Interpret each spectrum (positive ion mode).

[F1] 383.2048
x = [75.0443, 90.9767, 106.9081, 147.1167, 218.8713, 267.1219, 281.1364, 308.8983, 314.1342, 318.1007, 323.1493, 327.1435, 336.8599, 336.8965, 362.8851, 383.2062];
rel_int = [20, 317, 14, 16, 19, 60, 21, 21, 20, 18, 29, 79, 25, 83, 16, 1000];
Best ion formula, uncertain: C18H32NaO7+. Eluted at 13.1 min.

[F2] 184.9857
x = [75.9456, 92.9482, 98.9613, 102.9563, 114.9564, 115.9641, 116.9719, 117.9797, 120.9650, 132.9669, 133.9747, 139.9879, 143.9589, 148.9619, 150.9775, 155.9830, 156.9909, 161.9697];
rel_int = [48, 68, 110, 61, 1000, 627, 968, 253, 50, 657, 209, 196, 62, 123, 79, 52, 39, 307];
Likely inorganic or metal-containing ion. Estimated probability 0.80. Eluted at 13.1 min.

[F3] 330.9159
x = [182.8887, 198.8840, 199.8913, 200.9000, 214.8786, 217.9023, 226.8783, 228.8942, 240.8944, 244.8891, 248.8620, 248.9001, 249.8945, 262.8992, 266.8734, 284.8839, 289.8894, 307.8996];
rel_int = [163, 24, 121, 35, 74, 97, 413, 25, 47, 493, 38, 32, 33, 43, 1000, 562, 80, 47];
Likely inorganic or metal-containing ion. Estimated probability 0.80. Eluted at 13.1 min.

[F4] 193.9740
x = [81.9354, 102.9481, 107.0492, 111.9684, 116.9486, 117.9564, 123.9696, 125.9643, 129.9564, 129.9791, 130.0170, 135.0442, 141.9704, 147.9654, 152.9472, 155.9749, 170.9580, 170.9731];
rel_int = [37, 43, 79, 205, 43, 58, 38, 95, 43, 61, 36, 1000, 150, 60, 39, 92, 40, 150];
Likely inorganic or metal-containing ion. Estimated probability 0.80. Eluted at 13.2 min.

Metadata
Source given for the study: Coral reef
Material: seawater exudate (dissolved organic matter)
Setting: coral reef, Mo'orea (mesocosm incubation)
Study: IIN - Coral Reef Metabolites Moorea
